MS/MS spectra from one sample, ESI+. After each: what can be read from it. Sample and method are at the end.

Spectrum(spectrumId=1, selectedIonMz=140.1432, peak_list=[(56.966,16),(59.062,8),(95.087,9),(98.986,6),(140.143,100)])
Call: Ion formula probably C9H18N+. Energy setting: 35.

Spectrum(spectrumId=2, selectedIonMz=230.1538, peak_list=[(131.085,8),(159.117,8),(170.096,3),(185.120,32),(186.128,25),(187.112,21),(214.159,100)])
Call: Ion formula probably C15H20NO+. Energy setting: 35.

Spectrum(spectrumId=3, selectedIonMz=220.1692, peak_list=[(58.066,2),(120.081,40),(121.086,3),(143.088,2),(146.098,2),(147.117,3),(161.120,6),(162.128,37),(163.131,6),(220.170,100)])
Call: [M+H]+ of C14H21NO; a weak lead is 5-methyl-2-(4-propan-2-ylphenyl)morpholine, CC1COC(c2ccc(C(C)C)cc2)CN1 or something close to it. (p = 0.51). Energy setting: 35.
Peak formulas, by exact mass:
- 220.170 precursor
- 162.128 C11H16N+ (loss of C3H6O)
- 161.120 C11H15N+•
- 147.117 C11H15+ (loss of C3H7NO)
- 120.081 C8H10N+ (loss of C6H12O)
- 58.066 C3H8N+ (loss of C11H14O)
Structure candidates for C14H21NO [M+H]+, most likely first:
- 5-methyl-2-(4-propan-2-ylphenyl)morpholine, CC1COC(c2ccc(C(C)C)cc2)CN1: 0.41
- 2,2-dimethyl-5-(4-propan-2-ylphenyl)-1,3-oxazolidine, CC(C)c1ccc(C2CNC(C)(C)O2)cc1: 0.04
- none of these: 0.55

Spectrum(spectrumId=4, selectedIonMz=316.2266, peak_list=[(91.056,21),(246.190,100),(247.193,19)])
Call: Ion formula probably C20H30NO2+. Some main peaks are unassigned, so the spectrum may be mixed. Energy setting: 35.

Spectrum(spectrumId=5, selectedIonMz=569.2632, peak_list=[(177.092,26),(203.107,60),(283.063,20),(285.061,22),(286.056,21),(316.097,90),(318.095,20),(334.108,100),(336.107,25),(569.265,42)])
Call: Formula candidates: C26H41N4O8S+ (score 0.14, explains 95%). Energy setting: 35.

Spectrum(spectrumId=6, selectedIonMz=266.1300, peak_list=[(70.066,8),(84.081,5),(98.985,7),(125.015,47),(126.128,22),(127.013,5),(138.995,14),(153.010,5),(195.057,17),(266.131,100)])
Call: [M+H]+ of C15H20ClNO; best candidate, uncertain: 1-(4-chlorophenyl)-2-pyrrolidin-1-ylpentan-1-one, CCCC(C(=O)c1ccc(Cl)cc1)N1CCCC1. (p = 0.55). Energy setting: 35.
Peak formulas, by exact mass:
- 266.131 precursor
- 195.057 C11H12ClO+ (loss of C4H9N)
- 153.010 C8H6ClO+ (loss of C7H15N)
- 138.995 C7H4ClO+ (loss of C8H17N)
- 126.128 C8H16N+ (loss of C7H5ClO)
- 125.015 C7H6Cl+ (loss of C8H15NO)
- 84.081 C5H10N+ (loss of C10H11ClO)
- 70.066 C4H8N+ (loss of C11H13ClO)
Structure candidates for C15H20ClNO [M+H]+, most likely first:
- 1-(4-chlorophenyl)-2-pyrrolidin-1-ylpentan-1-one, CCCC(C(=O)c1ccc(Cl)cc1)N1CCCC1: 0.55
- none of these: 0.45

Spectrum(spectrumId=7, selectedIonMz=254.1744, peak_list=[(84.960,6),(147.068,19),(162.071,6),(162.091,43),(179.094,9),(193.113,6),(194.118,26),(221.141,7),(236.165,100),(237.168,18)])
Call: Formula candidates: C14H24NO3+ (score 0.80, explains 36%). Top candidate: [M+H]+ of C14H23NO3. Under C14H24NO3+: fragments: 236.165 C14H22NO2+, 194.118 C11H16NO2+. Losses from the precursor: H2O to 236.165. Energy setting: 35.

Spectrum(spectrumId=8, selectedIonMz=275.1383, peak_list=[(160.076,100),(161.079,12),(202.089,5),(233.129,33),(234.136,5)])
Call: Formula candidates: C15H19N2O3+ (score 0.56, explains 67%). Top candidate: [M+H]+ of C15H18N2O3. Under C15H19N2O3+: fragment formulas: 233.129 C13H17N2O2+, 160.076 C10H10NO+. Losses from the precursor: C2H2O to 233.129. Energy setting: 35.
